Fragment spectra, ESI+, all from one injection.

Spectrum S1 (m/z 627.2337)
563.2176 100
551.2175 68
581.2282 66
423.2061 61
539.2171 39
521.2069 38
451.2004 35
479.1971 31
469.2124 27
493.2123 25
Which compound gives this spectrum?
Mass differences fit CH2O2 to 581.2282, CH2O2 + H2O to 563.2176, C6H8O6 to 451.2004. Ranked ion formulas (unconfirmed): C35H35N2O9+ (89% of fragment height). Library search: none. Energy setting: 25.

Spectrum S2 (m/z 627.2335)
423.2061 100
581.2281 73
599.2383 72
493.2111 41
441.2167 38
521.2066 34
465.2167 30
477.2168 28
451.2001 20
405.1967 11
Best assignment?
Mass differences fit CO to 599.2383, CH2O2 to 581.2281, C6H8O6 to 451.2001. Ranked ion formulas (unconfirmed): C27H39N4O11S+ (98% of fragment height). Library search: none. Energy setting: 25.

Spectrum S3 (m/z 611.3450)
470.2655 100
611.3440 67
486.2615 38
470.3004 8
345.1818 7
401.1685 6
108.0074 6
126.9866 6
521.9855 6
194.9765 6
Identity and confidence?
Best ion formula, uncertain: C33H47N4O7+. The call may need more than this one scan. Energy setting: 25.

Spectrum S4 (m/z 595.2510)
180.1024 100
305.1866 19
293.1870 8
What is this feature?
Ranked ion formulas (unconfirmed): C28H39N2O12+ (100% of fragment height). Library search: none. Energy setting: 25.

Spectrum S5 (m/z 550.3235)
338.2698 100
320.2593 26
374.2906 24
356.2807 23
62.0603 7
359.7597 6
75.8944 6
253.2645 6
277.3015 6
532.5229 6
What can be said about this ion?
Mass differences fit C6H8O6 to 374.2906. Best ion formula, uncertain: C26H48NO11+. Energy setting: 25.

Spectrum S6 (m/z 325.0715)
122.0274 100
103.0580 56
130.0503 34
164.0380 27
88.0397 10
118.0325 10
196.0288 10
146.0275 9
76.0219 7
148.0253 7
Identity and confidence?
Tentatively CSCCCCNC(=S)SCC(NC(C)=O)C(=O)O (C11H20N2O3S3, [M+H]+). Energy setting: 25.
Possible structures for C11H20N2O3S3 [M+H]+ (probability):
CSCCCCNC(=S)SCC(NC(C)=O)C(=O)O, p=0.64
something else, p=0.36

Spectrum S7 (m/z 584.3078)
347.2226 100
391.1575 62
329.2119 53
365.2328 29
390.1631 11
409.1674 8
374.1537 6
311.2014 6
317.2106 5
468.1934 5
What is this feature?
Best ion formula, uncertain: C29H46NO11+. Energy setting: 25.

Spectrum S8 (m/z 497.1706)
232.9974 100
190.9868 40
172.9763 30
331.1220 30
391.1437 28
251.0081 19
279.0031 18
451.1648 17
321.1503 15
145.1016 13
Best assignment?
Mass differences fit CH2O2 to 451.1648. Small ions: 145.1016 C11H13+. Ranked ion formulas (unconfirmed): C21H29N4O8S+ (93% of fragment height). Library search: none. Energy setting: 25.

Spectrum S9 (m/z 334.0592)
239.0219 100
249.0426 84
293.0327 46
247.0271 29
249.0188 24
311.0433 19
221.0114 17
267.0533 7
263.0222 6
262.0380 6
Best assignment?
Ranked ion formulas (unconfirmed): C15H13ClN3O4+ (83% of fragment height). The first would be C15H12ClN3O4 as [M+H]+. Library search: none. Energy setting: 25.

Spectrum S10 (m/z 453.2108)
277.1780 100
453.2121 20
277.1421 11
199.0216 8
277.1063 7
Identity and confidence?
Mass differences fit C6H8O6 to 277.1780. Ion C21H34NaO9+, likely [M+Na]+ of C21H34O9; structure open. Energy setting: 25.

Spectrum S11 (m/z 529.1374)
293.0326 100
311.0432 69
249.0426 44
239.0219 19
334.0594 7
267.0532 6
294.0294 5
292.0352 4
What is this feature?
Ranked ion formulas (unconfirmed): C30H22N2NaO6+ (98% of fragment height). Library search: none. Energy setting: 25.

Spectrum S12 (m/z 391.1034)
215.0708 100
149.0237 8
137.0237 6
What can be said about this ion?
Mass differences fit C6H8O6 to 215.0708. Ranked ion formulas (unconfirmed): C19H19O9+ (86% of fragment height). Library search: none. Energy setting: 25.

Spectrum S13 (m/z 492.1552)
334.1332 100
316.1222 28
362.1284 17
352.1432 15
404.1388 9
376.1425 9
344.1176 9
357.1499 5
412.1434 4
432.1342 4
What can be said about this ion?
Mass differences fit C6H8O6 to 316.1222. Formula: undetermined. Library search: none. Energy setting: 25.

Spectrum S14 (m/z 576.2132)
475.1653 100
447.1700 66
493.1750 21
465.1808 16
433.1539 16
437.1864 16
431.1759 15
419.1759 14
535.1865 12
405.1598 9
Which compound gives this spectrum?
Mass differences fit C5H7NO3 to 447.1700. Ranked ion formulas (unconfirmed): C25H40NO10P2+ (84% of fragment height). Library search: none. Energy setting: 25.

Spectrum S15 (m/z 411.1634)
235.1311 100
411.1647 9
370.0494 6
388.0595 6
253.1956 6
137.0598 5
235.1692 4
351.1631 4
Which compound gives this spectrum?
Mass differences fit C6H8O6 to 235.1311. Ion C18H28NaO9+, likely [M+Na]+ of C18H28O9; structure open. Energy setting: 25.

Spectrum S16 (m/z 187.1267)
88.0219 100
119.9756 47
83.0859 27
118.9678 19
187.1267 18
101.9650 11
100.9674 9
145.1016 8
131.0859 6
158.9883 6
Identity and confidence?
[M+H]+ of C9H18N2S, probably 3-cyclohexyl-1,1-dimethylthiourea, CN(C)C(=S)NC1CCCCC1. Energy setting: 25.
Possible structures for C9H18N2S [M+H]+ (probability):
3-cyclohexyl-1,1-dimethylthiourea, CN(C)C(=S)NC1CCCCC1, p=0.70
something else, p=0.30

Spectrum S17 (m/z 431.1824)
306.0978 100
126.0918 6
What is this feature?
Small ions: 126.0918 C7H12NO+. Ranked ion formulas (unconfirmed): C22H27N2O7+ (77% of fragment height). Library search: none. Energy setting: 25.

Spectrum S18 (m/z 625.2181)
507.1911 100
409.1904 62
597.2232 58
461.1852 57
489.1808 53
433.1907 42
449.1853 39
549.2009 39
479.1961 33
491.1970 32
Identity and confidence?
Mass differences fit CO to 597.2232, C6H8O6 to 449.1853. Formula: undetermined. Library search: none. Energy setting: 25.

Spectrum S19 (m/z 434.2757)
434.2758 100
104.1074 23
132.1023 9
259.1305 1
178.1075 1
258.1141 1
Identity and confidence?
Small ions: 132.1023 C6H14NO2+, 104.1074 C5H14NO+. Commonly read as 104.1074 (choline), though other structures fit. Ranked ion formulas (unconfirmed): C21H40NO8+ (49% of fragment height). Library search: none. Energy setting: 25.

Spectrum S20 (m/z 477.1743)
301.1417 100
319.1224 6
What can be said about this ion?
Mass differences fit C6H8O6 to 301.1417. Ion C22H30NaO10+, likely [M+Na]+ of C22H30O10; structure open. Energy setting: 25.

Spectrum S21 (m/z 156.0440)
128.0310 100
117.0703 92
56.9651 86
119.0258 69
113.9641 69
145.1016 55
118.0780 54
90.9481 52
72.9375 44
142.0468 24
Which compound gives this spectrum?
Formula: undetermined. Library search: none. Energy setting: 25.

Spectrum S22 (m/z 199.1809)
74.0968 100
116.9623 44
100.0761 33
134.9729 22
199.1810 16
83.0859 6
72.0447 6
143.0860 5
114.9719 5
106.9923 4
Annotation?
Best ion formula, uncertain: C11H23N2O+. The call may need more than this one scan. Energy setting: 25.
Possible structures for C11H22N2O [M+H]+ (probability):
3-cyclohexyl-1,1-diethylurea, CCN(CC)C(=O)NC1CCCCC1, p=0.14
something else, p=0.86

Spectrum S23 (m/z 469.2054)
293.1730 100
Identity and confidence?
Mass differences fit C6H8O6 to 293.1730. Best ion formula, uncertain: C21H34NaO10+. Energy setting: 25.

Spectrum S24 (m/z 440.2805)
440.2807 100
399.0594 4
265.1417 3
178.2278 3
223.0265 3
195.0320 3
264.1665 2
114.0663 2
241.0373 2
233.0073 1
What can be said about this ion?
Small ions: 114.0663 C4H8N3O+. Formula: undetermined. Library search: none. Energy setting: 25.

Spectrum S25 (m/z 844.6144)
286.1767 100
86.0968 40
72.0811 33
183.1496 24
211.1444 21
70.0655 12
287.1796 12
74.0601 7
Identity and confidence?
Small ions: 86.0968 C5H12N+, 74.0601 C3H8NO+, 72.0811 C4H10N+, 70.0655 C4H8N+. Commonly read as 86.0968 (leucine or isoleucine immonium), though other structures fit. Formula: undetermined. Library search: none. Energy setting: 25.

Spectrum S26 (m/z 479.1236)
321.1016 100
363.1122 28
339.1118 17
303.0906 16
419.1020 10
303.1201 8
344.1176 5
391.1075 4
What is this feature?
Mass differences fit C6H8O6 to 303.0906. Ranked ion formulas (unconfirmed): C20H23N4O8S+ (82% of fragment height). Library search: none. Energy setting: 25.

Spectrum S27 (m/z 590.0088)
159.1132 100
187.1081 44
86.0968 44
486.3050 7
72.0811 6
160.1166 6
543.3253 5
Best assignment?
Small ions: 159.1132 C7H15N2O2+, 86.0968 C5H12N+, 72.0811 C4H10N+. Commonly read as 86.0968 (leucine or isoleucine immonium), though other structures fit. Formula: undetermined. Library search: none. Energy setting: 25.

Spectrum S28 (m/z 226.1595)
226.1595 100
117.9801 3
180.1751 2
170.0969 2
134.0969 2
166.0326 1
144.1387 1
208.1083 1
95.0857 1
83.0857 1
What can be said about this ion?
Mass differences fit C4H8 to 170.0969. Small ions: 170.0969 C12H12N+, 134.0969 C9H12N+, 95.0857 C7H11+. Formula: undetermined. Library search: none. Energy setting: 25.

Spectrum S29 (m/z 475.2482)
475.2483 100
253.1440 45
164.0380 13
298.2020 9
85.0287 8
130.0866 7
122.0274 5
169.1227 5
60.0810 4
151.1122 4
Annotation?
Small ions: 169.1227 C10H17O2+, 151.1122 C10H15O+, 130.0866 C6H12NO2+, 85.0287 C4H5O2+, 60.0810 C3H10N+. Commonly read as 85.0287 (the acylcarnitine marker), though other structures fit. Ranked ion formulas (unconfirmed): C22H39N2O7S+ (100% of fragment height). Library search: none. Energy setting: 25.

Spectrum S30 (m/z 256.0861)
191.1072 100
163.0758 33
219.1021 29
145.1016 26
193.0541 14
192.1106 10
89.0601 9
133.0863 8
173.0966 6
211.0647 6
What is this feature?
Small ions: 133.0863 C6H13O3+, 89.0601 C4H9O2+. Formula: undetermined. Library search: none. Energy setting: 25.

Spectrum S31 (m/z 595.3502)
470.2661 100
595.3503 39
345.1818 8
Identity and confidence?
Ion C33H47N4O6+, likely [M+H]+ of C33H46N4O6; structure open. Energy setting: 25.

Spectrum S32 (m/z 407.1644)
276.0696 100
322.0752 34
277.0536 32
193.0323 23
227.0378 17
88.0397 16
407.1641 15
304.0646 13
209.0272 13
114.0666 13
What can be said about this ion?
Ion C20H27N2O5S+, likely [M+H]+ of C20H26N2O5S; structure open. Energy setting: 25.

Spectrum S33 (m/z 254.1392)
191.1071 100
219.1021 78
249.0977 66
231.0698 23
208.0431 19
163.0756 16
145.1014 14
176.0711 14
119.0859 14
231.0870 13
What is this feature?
Mass differences fit H2O + NH3 to 219.1021, C3H9NO2 to 163.0756. Tentatively Ibuprofen carboxy acid, CC(Cc1ccc(C(C)C(=O)O)cc1)C(=O)O or a related isomer (C13H16O4, [M+NH4]+). Energy setting: 25.
Possible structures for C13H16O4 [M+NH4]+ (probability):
Ibuprofen carboxy acid, CC(Cc1ccc(C(C)C(=O)O)cc1)C(=O)O, p=0.12
something else, p=0.88

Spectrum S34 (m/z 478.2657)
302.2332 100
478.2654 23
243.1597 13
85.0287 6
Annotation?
Mass differences fit C6H8O6 to 302.2332. Small ions: 85.0287 C4H5O2+. Ranked ion formulas (unconfirmed): C22H40NO10+ (93% of fragment height). The first would be C22H36O10 as [M+NH4]+. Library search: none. Energy setting: 25.

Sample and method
Species named by the depositors: Homo sapiens
Title: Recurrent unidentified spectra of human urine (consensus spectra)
